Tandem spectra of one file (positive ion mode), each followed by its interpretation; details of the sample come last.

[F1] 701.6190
67.0546(20)
95.0853(22)
105.0698(433) "C8H9+"
109.1008(18)
117.0698(323) "C9H9+"
122.0959(50) "C8H12N+"
131.0855(345) "C10H11+"
143.0854(78) "C11H11+"
145.1009(142) "C11H13+"
159.1161(18)
187.1472(29)
201.1642(29)
215.1796(48) "C16H23+"
355.2991(145) "C25H39O+"
367.2988(30)
384.3260(1000) "C26H42NO+"
385.3284(110)
401.3528(650) "C26H45N2O+"
401.4060(26)
402.3559(80)
665.5986(158) "C44H77N2O2+"
666.5936(19)
Interpretation: Tentatively CCCCCCC(O)CCCCCCCCCCC(=O)NCc1cccc(CNC(=O)CCCCCCCCCCC(O)CCCCCC)c1 or a related isomer (C44H80N2O4, [M+H]+). Likely class: Fatty Acyls. Estimated probability 0.53. Eluted at 528 s.
Structure candidates for C44H80N2O4 [M+H]+, most likely first: 0.53 CCCCCCC(O)CCCCCCCCCCC(=O)NCc1cccc(CNC(=O)CCCCCCCCCCC(O)CCCCCC)c1; 0.47 something else

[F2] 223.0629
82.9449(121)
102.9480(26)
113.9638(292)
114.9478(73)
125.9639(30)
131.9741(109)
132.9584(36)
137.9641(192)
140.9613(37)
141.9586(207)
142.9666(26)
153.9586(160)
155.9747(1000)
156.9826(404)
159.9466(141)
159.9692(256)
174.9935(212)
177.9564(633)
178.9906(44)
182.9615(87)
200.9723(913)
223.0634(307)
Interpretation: Likely inorganic or metal-containing ion. Estimated probability 0.80. Eluted at 521 s.

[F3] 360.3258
57.0704(40)
71.0857(39)
80.9479(174)
85.0285(204)
91.0390(48)
95.0857(39)
99.0442(44)
105.0699(1000) "C8H9+"
107.9666(62)
122.0963(860) "C8H12N+"
127.0389(73)
140.0681(35)
145.0495(173)
163.0603(145)
163.0752(84)
184.8889(179)
242.9954(34)
338.1842(36)
360.3258(762) "C24H42NO+ precursor"
Interpretation: Tentatively C16 0 N-Acyl 2-phenylethylamine, CCCCCCCCCCCCCCCC(=O)NCCc1ccccc1 or a related isomer (C24H41NO, [M+H]+). Likely class: Fatty Acyls. Estimated probability 0.54. Eluted at 516 s.
Structure candidates for C24H41NO [M+H]+, most likely first: 0.54 C16 0 N-Acyl 2-phenylethylamine, CCCCCCCCCCCCCCCC(=O)NCCc1ccccc1; 0.46 something else

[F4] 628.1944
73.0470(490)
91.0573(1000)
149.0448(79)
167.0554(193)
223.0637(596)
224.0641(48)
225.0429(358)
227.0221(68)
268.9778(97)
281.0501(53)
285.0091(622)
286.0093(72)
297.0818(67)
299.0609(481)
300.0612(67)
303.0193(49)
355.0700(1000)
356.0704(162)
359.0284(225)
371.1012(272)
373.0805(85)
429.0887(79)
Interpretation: Likely siloxane background ion. Estimated probability 0.95. Eluted at 518 s.

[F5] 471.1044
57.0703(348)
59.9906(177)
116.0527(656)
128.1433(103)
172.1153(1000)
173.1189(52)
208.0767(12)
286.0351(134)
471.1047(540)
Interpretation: Likely aluminium adduct ion: AlC17H25O12Na+. Estimated probability 0.61. Eluted at 515 s.

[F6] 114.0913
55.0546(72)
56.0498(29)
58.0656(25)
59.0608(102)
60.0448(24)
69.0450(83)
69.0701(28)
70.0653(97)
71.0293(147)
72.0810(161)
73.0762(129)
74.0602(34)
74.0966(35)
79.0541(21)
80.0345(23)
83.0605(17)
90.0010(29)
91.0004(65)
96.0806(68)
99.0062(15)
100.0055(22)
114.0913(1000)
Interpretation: Ion C6H12NO+, likely [M+H]+ of C6H11NO; structure open. Eluted at 516 s.

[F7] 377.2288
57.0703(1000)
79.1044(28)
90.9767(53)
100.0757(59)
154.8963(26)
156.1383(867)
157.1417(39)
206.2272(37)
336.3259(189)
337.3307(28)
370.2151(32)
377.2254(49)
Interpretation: Low-mass fragments fit 156.1383 C9H18NO+, 100.0757 C5H10NO+, 57.0703 C4H9+. Formula candidates: C17H33N2O7+ 0.14. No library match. Eluted at 524 s.

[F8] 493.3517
54.0540(32)
57.0701(36) "C4H9+"
62.0287(29)
71.0859(43) "C5H11+"
89.0596(137)
90.9764(146)
133.0854(62)
315.7471(34)
393.1522(45)
424.3147(258)
425.3125(62)
493.3495(1000) "C27H50NaO6+ precursor"
Interpretation: Tentative composition C27H50NaO6+. Eluted at 512 s.

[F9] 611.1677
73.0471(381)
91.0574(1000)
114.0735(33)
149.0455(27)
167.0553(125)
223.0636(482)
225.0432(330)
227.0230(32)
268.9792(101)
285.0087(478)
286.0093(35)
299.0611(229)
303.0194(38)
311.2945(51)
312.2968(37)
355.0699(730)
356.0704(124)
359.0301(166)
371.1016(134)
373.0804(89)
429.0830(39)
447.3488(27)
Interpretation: Likely siloxane background ion. Estimated probability 0.95. Eluted at 521 s.

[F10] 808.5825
55.0547(31)
67.0545(65) "C5H7+"
69.0702(62) "C5H9+"
71.0730(20)
81.0701(71) "C6H9+"
83.0857(74) "C6H11+"
86.0966(367) "C5H12N+"
91.9240(17)
95.0854(69) "C7H11+"
97.1015(23)
102.0500(18)
109.1011(20)
121.1009(20)
146.9819(1000) "C2H5NaO4P+"
149.1329(22)
206.1927(17)
338.7535(19)
389.8346(21)
553.4108(19)
625.5220(129)
640.8090(19)
726.2667(19)
Interpretation: Ion C44H84NNaO8P+, likely [M+Na]+ of C44H84NO8P; structure open. Likely class: Glycerophospholipids. Estimated probability 0.82. Eluted at 522 s.

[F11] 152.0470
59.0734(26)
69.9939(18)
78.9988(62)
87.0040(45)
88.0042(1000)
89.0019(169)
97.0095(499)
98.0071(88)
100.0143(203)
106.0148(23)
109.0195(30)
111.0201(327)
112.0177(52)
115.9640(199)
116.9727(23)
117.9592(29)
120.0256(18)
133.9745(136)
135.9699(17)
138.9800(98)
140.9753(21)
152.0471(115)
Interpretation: The ion is C6H11KNO+. This ion alone may not settle the call. Much of the strong signal is not assigned to this ion. Eluted at 511 s.

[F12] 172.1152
57.0703(870) "C4H9+"
58.0736(25)
59.9906(280) "CH2NS+"
72.0446(82)
83.0856(31)
86.0600(30)
86.0965(38)
87.0441(1000)
88.0474(25)
89.0710(122)
109.1012(24)
112.0757(12)
116.0528(280) "C5H10NS+"
130.0611(59)
130.1589(82)
131.1623(12)
149.9408(30)
172.1137(38) "C9H18NS+ precursor"
Interpretation: Ion C9H18NS+, likely [M+H]+ of C9H17NS; structure open. Estimated probability 0.76. Eluted at 515 s.
Structure candidates for C9H17NS [M+H]+, most likely first: 0.14 CC(C)CCCCCN=C=S (in silico); 0.06 1-isothiocyanatooctane, CCCCCCCCN=C=S; 0.03 1-isothiocyanato-2,4,4-trimethylpentane, CC(CN=C=S)CC(C)(C)C; 0.77 something else

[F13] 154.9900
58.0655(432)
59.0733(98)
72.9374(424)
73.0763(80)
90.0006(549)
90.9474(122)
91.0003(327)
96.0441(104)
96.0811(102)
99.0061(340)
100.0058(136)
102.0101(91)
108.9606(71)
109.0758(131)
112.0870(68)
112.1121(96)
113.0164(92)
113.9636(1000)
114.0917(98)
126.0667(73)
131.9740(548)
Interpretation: Likely iron adduct ion: FeC4H7N2O+. Estimated probability 0.93. Eluted at 518 s.

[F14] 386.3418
57.0702(58) "C4H9+"
69.0701(73) "C5H9+"
73.0283(57)
80.9478(73)
81.0703(49) "C6H9+"
82.9449(54)
90.9763(108)
105.0698(1000) "C8H9+"
107.9669(103)
122.0965(703) "C8H12N+"
207.1020(78)
386.3424(701) "C26H44NO+ precursor"
Interpretation: Tentatively the lipid FA 18:1 amide of phenethylamine (C26H43NO, [M+H]+). Estimated probability 0.51. Eluted at 523 s.

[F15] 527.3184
52.9903(12)
73.0287(19) "C3H5O2+"
73.0652(13) "C4H9O+"
87.1160(11) "C6H15+"
89.0597(32) "C4H9O2+"
130.9860(12)
133.0858(18) "C6H13O3+"
153.0511(14)
184.8886(50)
197.0422(17) "C7H10NaO5+"
481.2766(146) "C24H42NaO8+"
509.3094(60) "C26H46NaO8+"
527.3187(1000) "C26H48NaO9+ precursor"
Interpretation: Ion C26H48NaO9+, likely [M+Na]+ of C26H48O9; structure open. This scan alone may not settle the call. Estimated probability 0.83. Eluted at 508 s.

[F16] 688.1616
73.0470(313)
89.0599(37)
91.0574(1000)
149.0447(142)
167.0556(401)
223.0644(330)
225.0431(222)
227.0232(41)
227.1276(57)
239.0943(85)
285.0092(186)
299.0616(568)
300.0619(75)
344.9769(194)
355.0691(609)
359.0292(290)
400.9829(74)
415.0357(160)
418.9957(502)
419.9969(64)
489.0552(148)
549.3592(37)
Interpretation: Likely siloxane background ion. Estimated probability 0.95. Eluted at 523 s.

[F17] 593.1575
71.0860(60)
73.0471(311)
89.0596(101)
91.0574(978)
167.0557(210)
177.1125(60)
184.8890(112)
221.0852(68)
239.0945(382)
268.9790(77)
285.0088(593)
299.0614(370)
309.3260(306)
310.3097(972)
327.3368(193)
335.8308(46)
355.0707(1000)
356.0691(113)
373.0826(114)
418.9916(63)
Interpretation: Likely siloxane background ion. Estimated probability 0.95. Eluted at 521 s.

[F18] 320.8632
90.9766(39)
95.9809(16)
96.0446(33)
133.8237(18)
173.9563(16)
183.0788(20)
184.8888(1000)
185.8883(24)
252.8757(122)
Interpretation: Likely inorganic or metal-containing ion. Estimated probability 0.80. Eluted at 515 s.

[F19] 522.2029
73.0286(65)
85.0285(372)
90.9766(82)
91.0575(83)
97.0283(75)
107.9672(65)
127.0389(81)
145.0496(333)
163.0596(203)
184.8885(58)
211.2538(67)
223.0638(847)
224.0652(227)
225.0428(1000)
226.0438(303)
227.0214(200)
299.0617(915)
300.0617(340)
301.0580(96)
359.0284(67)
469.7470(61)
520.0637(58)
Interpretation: Likely siloxane background ion. Estimated probability 0.95. Eluted at 529 s.

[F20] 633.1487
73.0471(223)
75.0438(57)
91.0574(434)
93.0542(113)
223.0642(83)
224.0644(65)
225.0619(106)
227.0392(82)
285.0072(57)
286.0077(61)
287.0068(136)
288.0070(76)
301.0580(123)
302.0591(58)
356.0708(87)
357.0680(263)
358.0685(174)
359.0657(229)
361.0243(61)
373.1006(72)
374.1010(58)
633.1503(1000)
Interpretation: Low-mass fragments fit 93.0542 C3H9O3+, 75.0438 C3H7O2+. No confident formula. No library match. Eluted at 520 s.

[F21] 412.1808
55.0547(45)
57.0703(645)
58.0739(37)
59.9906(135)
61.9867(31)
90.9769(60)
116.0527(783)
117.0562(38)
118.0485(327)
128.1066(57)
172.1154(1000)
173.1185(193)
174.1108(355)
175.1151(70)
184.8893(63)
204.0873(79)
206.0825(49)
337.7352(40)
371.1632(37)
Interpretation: Low-mass fragments fit 57.0703 C4H9+. No confident formula. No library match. Eluted at 516 s.

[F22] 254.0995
86.0600(23)
87.0441(543) "C4H7O2+"
101.0597(37)
172.0968(1000) "C8H14NO3+"
173.1006(14)
185.8891(16)
186.1123(54) "C9H16NO3+"
194.0790(65) "C8H13NNaO3+"
254.0993(134) "C10H17NNaO5+ precursor"
Interpretation: Tentatively 2-[acetyl(2-acetyloxyethyl)amino]ethyl acetate, CC(=O)OCCN(CCOC(C)=O)C(C)=O (C10H17NO5, [M+Na]+). Likely class: Carboxylic acids and derivatives. Estimated probability 0.65. Eluted at 517 s.
Structure candidates for C10H17NO5 [M+Na]+, most likely first: 0.65 2-[acetyl(2-acetyloxyethyl)amino]ethyl acetate, CC(=O)OCCN(CCOC(C)=O)C(C)=O; 0.35 something else

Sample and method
Species named by the depositors: Homo sapiens
Instrument: Q Exactive
Study design: Commercial baby formula products were profiled by untargeted LC-MS/MS as part of a food metabolomics project. The design is a small set of different formula products plus a solvent blank, without replicates.
Preparation in this study: Thermo Q Exactive, C18 reversed-phase UHPLC, positive polarity data-dependent LC-MS/MS.
This injection: material: baby formula; product: Abbott Total Comfort; method: C18 RP-UHPLC, positive mode, Q Exactive
Title: FOOD Project - Baby Formula
